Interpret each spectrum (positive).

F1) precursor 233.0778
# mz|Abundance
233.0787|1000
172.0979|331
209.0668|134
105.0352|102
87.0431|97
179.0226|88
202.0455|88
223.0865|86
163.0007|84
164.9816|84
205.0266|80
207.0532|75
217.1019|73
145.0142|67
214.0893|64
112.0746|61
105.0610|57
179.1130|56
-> Best ion formula, uncertain: C11H14NaO4+. This ion alone may not settle the call. Eluted at 52 s.

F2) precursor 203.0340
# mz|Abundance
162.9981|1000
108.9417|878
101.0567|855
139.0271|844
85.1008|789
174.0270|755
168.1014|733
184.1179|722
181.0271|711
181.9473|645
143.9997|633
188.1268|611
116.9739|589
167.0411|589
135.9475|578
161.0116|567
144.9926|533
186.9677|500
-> Unknown. Eluted at 71 s.

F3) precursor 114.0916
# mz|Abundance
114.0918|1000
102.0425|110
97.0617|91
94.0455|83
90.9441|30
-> Composition C6H12NO+; not identified further. Eluted at 54 s.

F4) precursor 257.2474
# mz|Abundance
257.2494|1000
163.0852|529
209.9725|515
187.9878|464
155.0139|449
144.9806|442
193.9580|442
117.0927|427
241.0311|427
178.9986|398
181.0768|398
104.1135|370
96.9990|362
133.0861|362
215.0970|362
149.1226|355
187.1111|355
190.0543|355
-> Best ion formula, uncertain: C16H33O2+. A better scan would help confirm this. Much of the strong signal is not assigned to this ion. Eluted at 94 s.

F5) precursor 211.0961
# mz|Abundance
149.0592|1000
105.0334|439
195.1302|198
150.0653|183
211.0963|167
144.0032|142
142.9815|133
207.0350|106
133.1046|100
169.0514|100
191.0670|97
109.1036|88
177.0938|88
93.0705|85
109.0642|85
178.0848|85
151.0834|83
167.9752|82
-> Best ion formula, uncertain: C11H15O4+. (p = 0.57). Eluted at 54 s.
Chance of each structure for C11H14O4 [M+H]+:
2-(2-Hydroxyethoxy)ethyl benzoate, O=C(OCCOCCO)c1ccccc1 (0.38)
none of these (0.62)
Annotated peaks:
211.0963 = precursor
149.0592 = C9H9O2+ (loss of C2H6O2)
109.0642 = C7H9O+
105.0334 = C7H5O+
93.0705 = C7H9+

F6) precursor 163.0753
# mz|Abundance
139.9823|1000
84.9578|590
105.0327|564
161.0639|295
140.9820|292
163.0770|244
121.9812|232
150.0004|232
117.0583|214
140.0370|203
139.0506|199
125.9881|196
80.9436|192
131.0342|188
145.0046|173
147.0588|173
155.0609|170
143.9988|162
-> Best ion formula, uncertain: C10H11O2+. A better scan would help confirm this. Much of the strong signal is not assigned to this ion. Eluted at 55 s.

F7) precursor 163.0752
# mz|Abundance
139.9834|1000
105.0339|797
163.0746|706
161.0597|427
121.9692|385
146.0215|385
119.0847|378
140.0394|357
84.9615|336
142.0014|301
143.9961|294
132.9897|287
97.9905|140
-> Best ion formula, uncertain: C10H11O2+. A better scan would help confirm this. Much of the strong signal is not assigned to this ion. Eluted at 91 s.

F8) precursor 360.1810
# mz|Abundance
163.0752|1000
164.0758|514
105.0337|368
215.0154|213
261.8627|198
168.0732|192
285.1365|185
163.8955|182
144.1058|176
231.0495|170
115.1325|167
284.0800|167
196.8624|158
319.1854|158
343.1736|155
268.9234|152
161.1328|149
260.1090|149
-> Best ion formula, uncertain: C20H26NO5+. Much of the strong signal is not assigned to this ion. Eluted at 57 s.

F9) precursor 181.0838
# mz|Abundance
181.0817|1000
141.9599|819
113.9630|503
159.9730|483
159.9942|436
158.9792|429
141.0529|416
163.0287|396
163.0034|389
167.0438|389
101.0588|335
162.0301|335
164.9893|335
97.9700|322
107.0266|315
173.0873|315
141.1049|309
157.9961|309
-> Not annotated. Eluted at 74 s.

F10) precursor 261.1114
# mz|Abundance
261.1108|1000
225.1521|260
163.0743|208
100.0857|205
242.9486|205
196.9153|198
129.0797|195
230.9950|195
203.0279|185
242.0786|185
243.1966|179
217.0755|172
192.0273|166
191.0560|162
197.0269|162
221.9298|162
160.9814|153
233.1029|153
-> Best ion formula, uncertain: C13H18NaO4+. This ion alone may not settle the call. Much of the strong signal is not assigned to this ion. Eluted at 108 s.

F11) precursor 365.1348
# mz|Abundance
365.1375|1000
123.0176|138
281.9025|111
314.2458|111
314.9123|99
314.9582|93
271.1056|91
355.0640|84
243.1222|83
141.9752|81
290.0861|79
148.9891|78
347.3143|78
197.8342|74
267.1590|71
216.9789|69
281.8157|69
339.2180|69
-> Best ion formula, uncertain: C20H22NaO5+. This ion alone may not settle the call. Eluted at 51 s.

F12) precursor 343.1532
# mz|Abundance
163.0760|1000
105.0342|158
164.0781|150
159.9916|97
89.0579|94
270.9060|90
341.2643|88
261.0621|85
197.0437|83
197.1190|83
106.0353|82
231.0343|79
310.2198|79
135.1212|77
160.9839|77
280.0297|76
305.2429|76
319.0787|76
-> Likely Di(propylene glycol) dibenzoate, CC(COCC(C)OC(=O)c1ccccc1)OC(=O)c1ccccc1 or a close isomer (C20H22O5, [M+H]+). (p = 0.74). Eluted at 54 s.
Chance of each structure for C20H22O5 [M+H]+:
Di(propylene glycol) dibenzoate, CC(COCC(C)OC(=O)c1ccccc1)OC(=O)c1ccccc1 (0.43)
2-(2-benzoyloxypropoxy)propyl benzoate, CC(COC(=O)c1ccccc1)OCC(C)OC(=O)c1ccccc1 (0.03)
none of these (0.54)
Annotated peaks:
197.1190 = C11H17O3+
197.0437 = C9H9O5+
163.0760 = C10H11O2+
105.0342 = C7H5O+

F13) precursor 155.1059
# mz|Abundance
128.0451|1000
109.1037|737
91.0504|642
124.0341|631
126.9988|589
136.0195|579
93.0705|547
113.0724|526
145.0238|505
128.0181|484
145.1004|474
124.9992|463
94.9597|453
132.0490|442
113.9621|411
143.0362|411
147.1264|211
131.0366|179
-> Best ion formula, uncertain: C9H15O2+. A better scan would help confirm this. Much of the strong signal is not assigned to this ion. Eluted at 77 s.

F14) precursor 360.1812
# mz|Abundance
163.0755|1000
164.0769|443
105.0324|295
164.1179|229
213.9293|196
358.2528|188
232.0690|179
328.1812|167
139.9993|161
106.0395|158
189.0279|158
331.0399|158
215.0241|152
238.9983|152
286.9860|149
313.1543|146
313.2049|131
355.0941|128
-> Best ion formula, uncertain: C20H26NO5+. Much of the strong signal is not assigned to this ion. Eluted at 98 s.

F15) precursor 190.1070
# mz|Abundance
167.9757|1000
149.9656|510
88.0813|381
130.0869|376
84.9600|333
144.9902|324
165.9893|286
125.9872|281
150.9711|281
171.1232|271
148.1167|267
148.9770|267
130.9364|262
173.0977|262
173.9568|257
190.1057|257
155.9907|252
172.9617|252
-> Best ion formula, uncertain: C8H16NO4+. A better scan would help confirm this. Much of the strong signal is not assigned to this ion. Eluted at 98 s.

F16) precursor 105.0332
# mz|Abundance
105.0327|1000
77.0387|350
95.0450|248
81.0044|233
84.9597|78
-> C7H5O+; most likely C7H4O as [M+H]+. No structure assigned. Eluted at 113 s.

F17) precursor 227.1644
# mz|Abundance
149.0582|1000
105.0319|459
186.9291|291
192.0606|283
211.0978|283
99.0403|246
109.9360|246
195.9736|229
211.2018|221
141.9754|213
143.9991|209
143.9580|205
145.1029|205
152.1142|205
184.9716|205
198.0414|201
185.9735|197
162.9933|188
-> Best ion formula, uncertain: C13H23O3+. Much of the strong signal is not assigned to this ion. Eluted at 106 s.

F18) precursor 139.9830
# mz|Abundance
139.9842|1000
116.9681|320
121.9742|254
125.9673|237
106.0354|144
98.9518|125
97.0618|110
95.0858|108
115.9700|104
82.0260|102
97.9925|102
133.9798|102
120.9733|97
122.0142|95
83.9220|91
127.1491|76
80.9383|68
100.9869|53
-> No confident match or formula. Eluted at 61 s.

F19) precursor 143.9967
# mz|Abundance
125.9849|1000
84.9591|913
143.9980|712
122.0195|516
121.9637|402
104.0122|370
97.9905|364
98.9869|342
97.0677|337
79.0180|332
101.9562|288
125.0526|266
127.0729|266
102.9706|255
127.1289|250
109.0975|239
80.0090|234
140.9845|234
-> Mass differences fit H2O to 125.9849, CH2O2 to 97.9905. Fragments with one fitting formula: 79.0180 C5H3O+. Eluted at 105 s.

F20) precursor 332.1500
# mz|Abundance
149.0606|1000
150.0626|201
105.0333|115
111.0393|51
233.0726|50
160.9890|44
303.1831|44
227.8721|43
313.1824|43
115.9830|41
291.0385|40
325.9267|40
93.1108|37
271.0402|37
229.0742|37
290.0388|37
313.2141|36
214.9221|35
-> Best ion formula, uncertain: C18H22NO5+. A better scan would help confirm this. (p = 0.78). Eluted at 53 s.
Annotated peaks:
149.0606 = C9H9O2+
105.0333 = C7H5O+

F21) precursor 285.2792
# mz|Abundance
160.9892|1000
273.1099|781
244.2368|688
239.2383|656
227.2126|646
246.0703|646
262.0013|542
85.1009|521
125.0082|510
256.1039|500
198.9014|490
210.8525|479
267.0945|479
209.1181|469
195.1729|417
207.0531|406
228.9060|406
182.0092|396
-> Mass differences fit C2H6O to 239.2383. Fragments with one fitting formula: 85.1009 C6H13+. Eluted at 66 s.

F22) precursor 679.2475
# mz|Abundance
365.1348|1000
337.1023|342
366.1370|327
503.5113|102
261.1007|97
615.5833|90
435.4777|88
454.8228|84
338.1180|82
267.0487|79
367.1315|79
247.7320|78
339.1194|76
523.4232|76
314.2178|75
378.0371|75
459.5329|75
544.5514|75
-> Best ion formula, uncertain: C35H35N8O5S+. (p = 0.57). Eluted at 89 s.
Chance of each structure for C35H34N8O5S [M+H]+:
[C-]#[N+]C(=Cc1cc2c(s1)-c1ccc(N(C)CCOC(=O)NCc3ccc(COc4nc(N)nc5nc[nH]c45)cc3)cc1C2(C)C)C(=O)OC (0.20)
COC(=O)C(C#N)=Cc1cc2c(s1)-c1ccc(N(C)CCOC(=O)NCc3ccc(COc4nc(N)nc5nc[nH]c45)cc3)cc1C2(C)C (0.08)
none of these (0.72)

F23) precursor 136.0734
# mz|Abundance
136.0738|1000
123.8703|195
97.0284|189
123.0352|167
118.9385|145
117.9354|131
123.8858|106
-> Best ion formula, uncertain: C6H11NNaO+. This ion alone may not settle the call. Eluted at 98 s.

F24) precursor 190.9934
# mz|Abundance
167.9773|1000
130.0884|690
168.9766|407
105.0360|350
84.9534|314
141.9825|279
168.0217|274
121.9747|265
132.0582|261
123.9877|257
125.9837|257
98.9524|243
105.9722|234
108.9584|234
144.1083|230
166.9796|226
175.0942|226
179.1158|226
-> No confident match or formula. Eluted at 66 s.

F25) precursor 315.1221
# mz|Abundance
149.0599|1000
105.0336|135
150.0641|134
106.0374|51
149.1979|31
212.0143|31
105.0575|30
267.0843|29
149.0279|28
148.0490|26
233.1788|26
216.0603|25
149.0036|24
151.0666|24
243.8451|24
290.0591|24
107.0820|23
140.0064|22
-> [M+H]+ of C18H18O5; a weak lead is Diethylene glycol dibenzoate, O=C(OCCOCCOC(=O)c1ccccc1)c1ccccc1 or something close to it. A better scan would help confirm this. (p = 0.55). Eluted at 52 s.
Chance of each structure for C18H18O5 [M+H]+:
Diethylene glycol dibenzoate, O=C(OCCOCCOC(=O)c1ccccc1)c1ccccc1 (0.35)
none of these (0.65)
Annotated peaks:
149.0599 = C9H9O2+
105.0336 = C7H5O+

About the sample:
Organism or sample type: Homo sapiens
Acquired on: maXis (Bruker Daltonics maXis series)
Preparation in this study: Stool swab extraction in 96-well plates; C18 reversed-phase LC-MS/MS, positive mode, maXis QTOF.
Material: human stool
Dataset: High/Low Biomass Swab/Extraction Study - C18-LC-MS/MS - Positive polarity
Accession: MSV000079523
